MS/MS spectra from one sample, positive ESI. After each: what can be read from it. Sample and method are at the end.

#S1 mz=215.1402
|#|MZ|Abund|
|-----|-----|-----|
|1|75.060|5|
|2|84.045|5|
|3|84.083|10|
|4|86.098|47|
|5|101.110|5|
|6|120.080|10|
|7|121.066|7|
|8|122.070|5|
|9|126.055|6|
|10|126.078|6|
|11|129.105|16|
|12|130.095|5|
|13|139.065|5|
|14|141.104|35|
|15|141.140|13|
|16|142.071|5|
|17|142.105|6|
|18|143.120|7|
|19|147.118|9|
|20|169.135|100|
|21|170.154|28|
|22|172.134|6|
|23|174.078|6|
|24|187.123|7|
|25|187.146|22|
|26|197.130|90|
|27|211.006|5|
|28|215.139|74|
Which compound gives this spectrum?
Ion C10H19N2O3+, likely [M+H]+ of C10H18N2O3; structure open. Retention time: 0.7 min.
Annotated peaks: 84.045 = C4H6NO+ | 86.098 = C5H12N+ | 121.066 = C8H9O+ (loss of C2H10N2O2) | 126.055 = C6H8NO2+ (loss of C4H11NO) | 141.104 = C7H13N2O+ (loss of C3H6O2) | 141.140 = C8H17N2+ (loss of C2H2O3) | 169.135 = C9H17N2O+ (loss of CH2O2) | 172.134 = C9H18NO2+ (loss of HNCO) | 187.146 = C9H19N2O2+ (loss of CO) | 197.130 = C10H17N2O2+ (loss of H2O) | 215.139 = C10H19N2O3+ precursor
Chance of each structure for C10H18N2O3 [M+H]+: CC(C)CC1NC(=O)C(C(C)O)NC1=O: 14% | 3-butan-2-yl-6-(1-hydroxyethyl)piperazine-2,5-dione, CCC(C)C1NC(=O)C(C(C)O)NC1=O (in silico): 4% | other: 82%

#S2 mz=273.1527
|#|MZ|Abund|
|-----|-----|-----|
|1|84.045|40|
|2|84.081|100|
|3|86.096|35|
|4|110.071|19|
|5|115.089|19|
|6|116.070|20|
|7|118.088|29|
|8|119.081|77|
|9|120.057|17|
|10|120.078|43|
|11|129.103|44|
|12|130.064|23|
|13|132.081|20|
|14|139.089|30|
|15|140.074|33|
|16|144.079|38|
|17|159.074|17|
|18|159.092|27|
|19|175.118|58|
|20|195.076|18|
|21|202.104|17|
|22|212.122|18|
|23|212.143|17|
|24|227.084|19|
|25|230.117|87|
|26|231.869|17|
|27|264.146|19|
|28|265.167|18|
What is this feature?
Small ions: 129.103 C6H13N2O+, 119.081 C4H11N2O2+, 118.088 C5H12NO2+, 116.070 C5H10NO2+, 86.096 C5H12N+, 84.081 C5H10N+. Possible markers: 86.096 (leucine or isoleucine immonium), 84.081 (lysine or pipecolate immonium). Retention time: 0.9 min.

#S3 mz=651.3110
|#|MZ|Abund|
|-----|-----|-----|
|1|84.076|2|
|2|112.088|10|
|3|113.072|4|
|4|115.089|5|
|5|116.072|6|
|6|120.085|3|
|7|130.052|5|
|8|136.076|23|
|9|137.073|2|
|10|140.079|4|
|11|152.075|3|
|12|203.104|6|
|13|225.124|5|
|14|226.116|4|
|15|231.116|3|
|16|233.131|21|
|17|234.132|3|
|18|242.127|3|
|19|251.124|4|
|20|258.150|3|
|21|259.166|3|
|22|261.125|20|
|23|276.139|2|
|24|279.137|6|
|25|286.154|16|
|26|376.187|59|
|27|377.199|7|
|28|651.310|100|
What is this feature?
Small ions: 116.072 C5H10NO2+, 113.072 C5H9N2O+. Retention time: 1.1 min.

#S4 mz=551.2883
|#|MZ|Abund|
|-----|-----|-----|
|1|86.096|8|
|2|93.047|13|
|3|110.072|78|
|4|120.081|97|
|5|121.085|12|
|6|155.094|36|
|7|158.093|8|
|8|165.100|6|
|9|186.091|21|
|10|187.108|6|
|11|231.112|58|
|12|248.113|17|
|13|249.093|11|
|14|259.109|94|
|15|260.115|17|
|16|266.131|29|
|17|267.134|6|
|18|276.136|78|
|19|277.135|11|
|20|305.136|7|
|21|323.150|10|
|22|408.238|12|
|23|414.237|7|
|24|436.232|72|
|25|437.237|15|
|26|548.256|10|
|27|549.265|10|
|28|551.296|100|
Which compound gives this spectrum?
Small ions: 86.096 C5H12N+. Retention time: 1.2 min.

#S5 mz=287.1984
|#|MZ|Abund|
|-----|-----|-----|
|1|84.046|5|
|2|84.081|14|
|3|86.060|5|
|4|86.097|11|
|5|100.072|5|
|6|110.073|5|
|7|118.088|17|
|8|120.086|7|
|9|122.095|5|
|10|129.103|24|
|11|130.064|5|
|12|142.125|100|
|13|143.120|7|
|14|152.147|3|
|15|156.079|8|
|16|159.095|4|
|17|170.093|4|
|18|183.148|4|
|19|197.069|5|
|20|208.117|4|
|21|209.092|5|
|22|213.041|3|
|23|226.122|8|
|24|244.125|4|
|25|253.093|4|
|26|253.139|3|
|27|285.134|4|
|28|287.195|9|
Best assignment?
Ion formula probably C14H27N2O4+. This scan alone may not settle the call. Much of the strong signal is not assigned to this ion. Retention time: 1.2 min.

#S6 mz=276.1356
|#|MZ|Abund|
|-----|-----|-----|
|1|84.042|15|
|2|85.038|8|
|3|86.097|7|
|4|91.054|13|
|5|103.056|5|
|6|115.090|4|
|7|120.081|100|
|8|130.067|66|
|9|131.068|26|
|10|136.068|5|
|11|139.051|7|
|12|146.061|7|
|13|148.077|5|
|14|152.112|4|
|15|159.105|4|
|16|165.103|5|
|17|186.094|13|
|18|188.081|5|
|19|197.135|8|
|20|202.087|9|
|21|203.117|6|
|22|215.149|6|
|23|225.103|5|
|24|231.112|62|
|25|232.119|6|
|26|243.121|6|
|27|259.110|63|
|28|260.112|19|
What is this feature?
[M+H]+ of C14H17N3O3; probably Cyclo(S-Phe-S-Gln), NC(=O)CCC1NC(=O)C(Cc2ccccc2)NC1=O or a near isomer. Likely class: Carboxylic acids and derivatives. Retention time: 1.6 min.
Annotated peaks: 86.097 = C5H12N+ | 91.054 = C7H7+ | 103.056 = C8H7+ | 130.067 = C9H8N+ | 139.051 = C6H7N2O2+ | 146.061 = C9H8NO+ | 148.077 = C9H10NO+ | 165.103 = C9H13N2O+ | 202.087 = C12H12NO2+ (loss of C2H6N2O) | 231.112 = C13H15N2O2+ (loss of CH3NO) | 259.110 = C14H15N2O3+ (loss of NH3)
Chance of each structure for C14H17N3O3 [M+H]+: Cyclo(S-Phe-S-Gln), NC(=O)CCC1NC(=O)C(Cc2ccccc2)NC1=O: 72% | other: 28%

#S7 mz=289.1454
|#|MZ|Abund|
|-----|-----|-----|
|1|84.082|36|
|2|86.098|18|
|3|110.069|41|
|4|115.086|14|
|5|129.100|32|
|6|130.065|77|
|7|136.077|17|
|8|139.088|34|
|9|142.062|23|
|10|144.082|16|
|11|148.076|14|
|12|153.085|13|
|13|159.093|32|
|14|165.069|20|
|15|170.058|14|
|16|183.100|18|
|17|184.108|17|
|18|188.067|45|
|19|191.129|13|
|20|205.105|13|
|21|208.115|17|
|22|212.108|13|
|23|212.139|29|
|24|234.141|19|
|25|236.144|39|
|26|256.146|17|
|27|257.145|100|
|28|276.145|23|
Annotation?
Small ions: 144.082 C10H10N+, 139.088 C7H11N2O+, 84.082 C5H10N+. Possible markers: 84.082 (lysine or pipecolate immonium). Retention time: 1.7 min.

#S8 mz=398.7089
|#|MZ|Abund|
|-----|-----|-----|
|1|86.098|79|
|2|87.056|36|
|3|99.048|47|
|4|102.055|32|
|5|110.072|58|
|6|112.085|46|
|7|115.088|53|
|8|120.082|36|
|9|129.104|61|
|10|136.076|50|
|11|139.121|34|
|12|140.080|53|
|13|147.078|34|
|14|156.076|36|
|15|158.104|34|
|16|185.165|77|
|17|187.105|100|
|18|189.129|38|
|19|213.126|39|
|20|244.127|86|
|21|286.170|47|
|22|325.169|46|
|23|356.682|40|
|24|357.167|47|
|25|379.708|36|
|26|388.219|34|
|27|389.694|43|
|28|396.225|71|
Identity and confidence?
Small ions: 129.104 C6H13N2O+, 102.055 C4H8NO2+, 87.056 C3H7N2O+. Retention time: 1.7 min.

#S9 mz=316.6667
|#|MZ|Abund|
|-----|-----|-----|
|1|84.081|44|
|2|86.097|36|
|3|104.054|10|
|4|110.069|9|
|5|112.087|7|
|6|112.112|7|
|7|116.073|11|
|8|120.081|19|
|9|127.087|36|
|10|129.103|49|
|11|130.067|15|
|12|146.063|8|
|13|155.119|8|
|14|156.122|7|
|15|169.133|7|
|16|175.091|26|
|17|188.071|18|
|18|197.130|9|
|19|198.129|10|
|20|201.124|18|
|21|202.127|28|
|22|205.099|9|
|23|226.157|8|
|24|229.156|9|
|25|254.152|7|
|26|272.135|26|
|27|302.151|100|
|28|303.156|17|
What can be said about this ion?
Small ions: 112.112 C7H14N+, 86.097 C5H12N+, 84.081 C5H10N+. Possible markers: 86.097 (leucine or isoleucine immonium), 84.081 (lysine or pipecolate immonium). Retention time: 2.4 min.

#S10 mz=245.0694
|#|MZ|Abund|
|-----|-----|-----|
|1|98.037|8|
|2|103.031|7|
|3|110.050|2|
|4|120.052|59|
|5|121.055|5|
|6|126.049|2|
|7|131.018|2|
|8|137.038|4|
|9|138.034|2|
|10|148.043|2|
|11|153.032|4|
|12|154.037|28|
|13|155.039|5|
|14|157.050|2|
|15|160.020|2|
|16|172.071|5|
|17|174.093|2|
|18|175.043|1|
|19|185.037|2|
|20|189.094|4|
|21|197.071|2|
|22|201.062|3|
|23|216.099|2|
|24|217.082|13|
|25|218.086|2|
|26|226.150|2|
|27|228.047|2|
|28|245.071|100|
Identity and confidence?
Formula candidates: C8H13N4O3S+ (score 0.09, explains 63%). Retention time: 2.6 min.

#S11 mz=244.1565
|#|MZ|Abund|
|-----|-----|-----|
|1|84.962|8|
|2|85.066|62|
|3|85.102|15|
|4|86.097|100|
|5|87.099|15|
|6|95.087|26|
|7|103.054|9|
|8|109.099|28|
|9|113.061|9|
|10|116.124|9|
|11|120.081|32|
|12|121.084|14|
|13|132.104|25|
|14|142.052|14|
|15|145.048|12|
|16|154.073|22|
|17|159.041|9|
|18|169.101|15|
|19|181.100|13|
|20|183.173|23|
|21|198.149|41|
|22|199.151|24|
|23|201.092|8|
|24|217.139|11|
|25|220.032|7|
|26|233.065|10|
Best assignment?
Small ions: 95.087 C7H11+, 86.097 C5H12N+, 85.102 C6H13+. Possible markers: 86.097 (leucine or isoleucine immonium). Retention time: 3.4 min.

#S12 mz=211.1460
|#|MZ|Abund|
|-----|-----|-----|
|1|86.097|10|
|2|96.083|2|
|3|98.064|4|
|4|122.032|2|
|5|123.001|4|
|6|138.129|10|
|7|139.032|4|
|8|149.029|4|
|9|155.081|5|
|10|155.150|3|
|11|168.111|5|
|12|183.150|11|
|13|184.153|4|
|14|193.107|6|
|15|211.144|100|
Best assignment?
Small ions: 138.129 C9H16N+, 86.097 C5H12N+. Possible markers: 86.097 (leucine or isoleucine immonium). Retention time: 7.2 min.

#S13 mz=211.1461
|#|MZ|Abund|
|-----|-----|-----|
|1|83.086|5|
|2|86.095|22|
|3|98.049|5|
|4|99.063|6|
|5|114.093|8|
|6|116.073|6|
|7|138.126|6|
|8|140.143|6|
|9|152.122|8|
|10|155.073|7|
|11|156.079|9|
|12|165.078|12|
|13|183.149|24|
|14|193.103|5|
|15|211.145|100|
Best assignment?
Small ions: 83.086 C6H11+. Retention time: 7.7 min.

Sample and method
Organism listed for the study: Homo sapiens
Mass spectrometer: maXis
Sample metadata: medium: tryptic soy broth; strain: Oribacterium sinus F0268; method: C18 reverse phase, positive ESI, maXis Impact HD; extract: SPE, 100% methanol elution; setting: anaerobic; material: culture supernatant
Title: HMP cultures full set
Accession: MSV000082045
